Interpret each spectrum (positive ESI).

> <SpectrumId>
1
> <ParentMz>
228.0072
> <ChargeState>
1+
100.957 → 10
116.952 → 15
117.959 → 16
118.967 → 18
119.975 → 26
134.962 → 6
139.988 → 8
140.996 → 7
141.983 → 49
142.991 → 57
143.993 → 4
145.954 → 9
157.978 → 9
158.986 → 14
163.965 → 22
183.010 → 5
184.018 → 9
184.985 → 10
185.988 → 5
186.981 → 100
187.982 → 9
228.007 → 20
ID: Reads as inorganic or metal-containing ion. RT = 3.0 min

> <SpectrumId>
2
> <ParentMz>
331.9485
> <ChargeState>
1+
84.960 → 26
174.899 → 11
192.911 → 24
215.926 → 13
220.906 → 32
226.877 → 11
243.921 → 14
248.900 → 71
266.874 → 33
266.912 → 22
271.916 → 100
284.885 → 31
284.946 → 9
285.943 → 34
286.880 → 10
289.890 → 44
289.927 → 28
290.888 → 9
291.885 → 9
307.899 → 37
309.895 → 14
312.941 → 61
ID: Reads as inorganic or metal-containing ion. RT = 3.4 min

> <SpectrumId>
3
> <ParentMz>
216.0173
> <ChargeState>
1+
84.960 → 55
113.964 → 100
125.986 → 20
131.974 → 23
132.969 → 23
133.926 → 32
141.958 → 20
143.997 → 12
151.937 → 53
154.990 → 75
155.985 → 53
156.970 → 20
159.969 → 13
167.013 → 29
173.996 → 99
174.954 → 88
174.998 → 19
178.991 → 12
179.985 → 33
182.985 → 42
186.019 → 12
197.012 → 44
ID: Reads as inorganic or metal-containing ion. RT = 3.3 min

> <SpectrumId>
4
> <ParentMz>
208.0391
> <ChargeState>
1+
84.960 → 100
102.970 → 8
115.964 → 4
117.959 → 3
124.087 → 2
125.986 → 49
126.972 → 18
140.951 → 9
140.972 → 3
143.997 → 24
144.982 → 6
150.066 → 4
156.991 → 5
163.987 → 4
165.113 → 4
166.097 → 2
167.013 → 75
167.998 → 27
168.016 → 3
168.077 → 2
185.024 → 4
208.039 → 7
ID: Probably not a sample metabolite as such: calcium adduct ion, CaC7H10N3O2+. RT = 3.2 min

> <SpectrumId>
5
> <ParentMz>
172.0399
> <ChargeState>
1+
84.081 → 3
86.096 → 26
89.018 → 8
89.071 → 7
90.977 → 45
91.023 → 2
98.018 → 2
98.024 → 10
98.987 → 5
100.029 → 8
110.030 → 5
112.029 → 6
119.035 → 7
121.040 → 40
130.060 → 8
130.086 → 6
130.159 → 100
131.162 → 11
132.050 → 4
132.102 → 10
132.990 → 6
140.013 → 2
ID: Unassigned. RT = 3.1 min

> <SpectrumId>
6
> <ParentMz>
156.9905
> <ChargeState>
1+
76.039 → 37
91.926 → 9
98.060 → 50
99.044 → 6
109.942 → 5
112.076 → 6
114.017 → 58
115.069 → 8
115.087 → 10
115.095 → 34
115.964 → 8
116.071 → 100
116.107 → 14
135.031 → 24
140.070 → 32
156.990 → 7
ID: Unknown. RT = 3.0 min

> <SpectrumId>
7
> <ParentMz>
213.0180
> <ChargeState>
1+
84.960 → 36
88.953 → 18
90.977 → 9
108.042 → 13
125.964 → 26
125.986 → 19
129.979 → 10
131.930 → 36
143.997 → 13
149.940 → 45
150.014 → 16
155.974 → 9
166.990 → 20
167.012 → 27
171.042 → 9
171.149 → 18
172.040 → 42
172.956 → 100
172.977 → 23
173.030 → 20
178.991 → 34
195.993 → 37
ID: Reads as inorganic or metal-containing ion. RT = 3.3 min

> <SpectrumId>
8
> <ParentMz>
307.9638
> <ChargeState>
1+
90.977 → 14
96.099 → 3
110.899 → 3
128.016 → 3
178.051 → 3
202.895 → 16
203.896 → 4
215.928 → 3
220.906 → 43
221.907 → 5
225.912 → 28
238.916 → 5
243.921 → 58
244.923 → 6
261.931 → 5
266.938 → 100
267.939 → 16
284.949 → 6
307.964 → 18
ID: Reads as inorganic or metal-containing ion. RT = 3.2 min

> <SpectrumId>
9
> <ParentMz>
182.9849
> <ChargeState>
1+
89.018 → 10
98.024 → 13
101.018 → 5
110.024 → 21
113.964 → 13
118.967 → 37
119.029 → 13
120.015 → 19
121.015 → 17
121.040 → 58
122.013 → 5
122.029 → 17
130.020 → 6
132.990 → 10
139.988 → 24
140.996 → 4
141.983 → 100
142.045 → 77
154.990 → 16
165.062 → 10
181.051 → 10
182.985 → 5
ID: Reads as inorganic or metal-containing ion. A better scan would help confirm this. RT = 3.3 min

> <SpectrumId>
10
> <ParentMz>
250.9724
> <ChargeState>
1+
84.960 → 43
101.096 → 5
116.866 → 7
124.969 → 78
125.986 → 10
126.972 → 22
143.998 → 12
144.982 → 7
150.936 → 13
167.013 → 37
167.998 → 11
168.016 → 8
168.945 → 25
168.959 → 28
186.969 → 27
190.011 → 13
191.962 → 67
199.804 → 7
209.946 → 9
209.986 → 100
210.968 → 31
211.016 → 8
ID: Reads as inorganic or metal-containing ion. RT = 3.3 min

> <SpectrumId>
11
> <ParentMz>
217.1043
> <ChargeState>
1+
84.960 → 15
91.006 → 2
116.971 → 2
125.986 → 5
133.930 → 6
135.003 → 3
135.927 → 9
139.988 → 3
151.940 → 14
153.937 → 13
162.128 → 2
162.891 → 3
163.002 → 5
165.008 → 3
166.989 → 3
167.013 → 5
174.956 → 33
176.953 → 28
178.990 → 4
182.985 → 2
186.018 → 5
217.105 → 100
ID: Reads as inorganic or metal-containing ion. RT = 3.2 min

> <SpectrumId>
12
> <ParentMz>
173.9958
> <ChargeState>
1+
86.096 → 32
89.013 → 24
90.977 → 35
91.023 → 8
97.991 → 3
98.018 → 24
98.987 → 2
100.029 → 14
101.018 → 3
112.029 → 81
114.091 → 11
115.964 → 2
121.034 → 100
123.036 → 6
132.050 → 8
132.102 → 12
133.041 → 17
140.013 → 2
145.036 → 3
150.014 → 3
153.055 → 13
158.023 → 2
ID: No annotation. RT = 3.3 min

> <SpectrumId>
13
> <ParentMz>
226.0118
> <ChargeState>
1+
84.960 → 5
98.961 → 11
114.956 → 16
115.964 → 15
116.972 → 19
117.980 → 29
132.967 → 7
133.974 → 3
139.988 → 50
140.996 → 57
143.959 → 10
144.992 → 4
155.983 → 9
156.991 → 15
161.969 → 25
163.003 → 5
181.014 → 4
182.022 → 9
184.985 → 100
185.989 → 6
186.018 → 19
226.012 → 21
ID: Reads as inorganic or metal-containing ion. RT = 3.1 min

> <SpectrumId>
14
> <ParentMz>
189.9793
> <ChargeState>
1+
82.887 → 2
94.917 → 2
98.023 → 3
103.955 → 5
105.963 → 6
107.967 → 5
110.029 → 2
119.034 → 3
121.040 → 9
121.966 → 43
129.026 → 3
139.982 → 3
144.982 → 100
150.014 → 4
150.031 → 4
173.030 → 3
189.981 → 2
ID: Reads as inorganic or metal-containing ion. RT = 3.3 min

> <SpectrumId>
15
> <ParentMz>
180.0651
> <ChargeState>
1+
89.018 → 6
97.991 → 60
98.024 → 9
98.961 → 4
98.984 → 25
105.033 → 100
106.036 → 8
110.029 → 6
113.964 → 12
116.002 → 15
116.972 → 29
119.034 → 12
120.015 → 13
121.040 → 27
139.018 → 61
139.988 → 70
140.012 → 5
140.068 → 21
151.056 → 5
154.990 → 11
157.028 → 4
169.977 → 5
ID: Tentative composition C9H10NO3+. Some main peaks are unassigned, so the spectrum may be mixed. RT = 3.2 min

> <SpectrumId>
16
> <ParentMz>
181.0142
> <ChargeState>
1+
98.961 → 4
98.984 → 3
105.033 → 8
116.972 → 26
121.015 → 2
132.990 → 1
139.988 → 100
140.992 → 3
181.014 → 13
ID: Reads as inorganic or metal-containing ion. RT = 3.0 min

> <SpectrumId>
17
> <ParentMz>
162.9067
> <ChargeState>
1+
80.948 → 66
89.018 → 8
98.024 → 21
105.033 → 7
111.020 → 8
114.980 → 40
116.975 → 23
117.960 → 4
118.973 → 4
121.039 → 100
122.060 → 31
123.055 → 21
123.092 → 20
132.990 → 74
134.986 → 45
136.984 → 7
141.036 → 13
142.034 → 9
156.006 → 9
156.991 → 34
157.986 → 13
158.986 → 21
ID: No confident match or formula. RT = 3.0 min

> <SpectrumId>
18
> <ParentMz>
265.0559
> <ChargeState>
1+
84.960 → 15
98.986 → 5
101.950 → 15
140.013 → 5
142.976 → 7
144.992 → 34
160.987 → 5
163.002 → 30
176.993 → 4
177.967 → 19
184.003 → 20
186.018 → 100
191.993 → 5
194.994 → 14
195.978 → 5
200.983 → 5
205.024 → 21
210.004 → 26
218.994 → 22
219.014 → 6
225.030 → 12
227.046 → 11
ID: Tentative formulas, best first: C6H15N2NaO6P+ (52% of fragment height). RT = 3.2 min

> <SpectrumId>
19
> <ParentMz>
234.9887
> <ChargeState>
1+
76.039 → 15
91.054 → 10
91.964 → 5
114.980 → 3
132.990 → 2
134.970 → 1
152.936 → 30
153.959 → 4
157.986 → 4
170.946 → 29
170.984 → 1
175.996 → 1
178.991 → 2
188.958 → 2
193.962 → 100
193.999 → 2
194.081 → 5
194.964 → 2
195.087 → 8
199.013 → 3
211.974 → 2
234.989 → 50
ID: Reads as inorganic or metal-containing ion. RT = 3.0 min

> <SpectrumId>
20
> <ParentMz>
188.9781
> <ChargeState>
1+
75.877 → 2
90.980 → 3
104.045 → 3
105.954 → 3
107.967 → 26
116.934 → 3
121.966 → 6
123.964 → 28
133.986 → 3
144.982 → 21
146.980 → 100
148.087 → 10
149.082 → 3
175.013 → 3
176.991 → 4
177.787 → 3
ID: Reads as inorganic or metal-containing ion. RT = 3.0 min

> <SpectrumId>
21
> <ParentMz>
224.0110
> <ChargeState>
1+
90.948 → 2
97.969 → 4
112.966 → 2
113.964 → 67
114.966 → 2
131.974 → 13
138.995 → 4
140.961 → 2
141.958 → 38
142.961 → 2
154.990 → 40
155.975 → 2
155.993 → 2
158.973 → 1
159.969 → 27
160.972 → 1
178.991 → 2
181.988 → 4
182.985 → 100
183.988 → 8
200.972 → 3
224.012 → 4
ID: Reads as inorganic or metal-containing ion. RT = 3.3 min

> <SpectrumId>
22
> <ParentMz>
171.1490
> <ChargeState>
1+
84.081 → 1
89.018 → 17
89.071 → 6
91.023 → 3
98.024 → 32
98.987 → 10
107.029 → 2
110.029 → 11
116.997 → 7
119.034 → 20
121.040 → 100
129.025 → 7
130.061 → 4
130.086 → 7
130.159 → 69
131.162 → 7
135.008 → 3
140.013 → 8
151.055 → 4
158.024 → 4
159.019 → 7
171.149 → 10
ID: Tentative composition C9H19N2O+. This spectrum alone may not be enough to confirm it. Some main peaks are unassigned, so the spectrum may be mixed. RT = 3.3 min

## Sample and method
Instrument: Q Exactive
This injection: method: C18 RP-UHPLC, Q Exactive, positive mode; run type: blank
Tags: Urine, Plasma, metabolomics
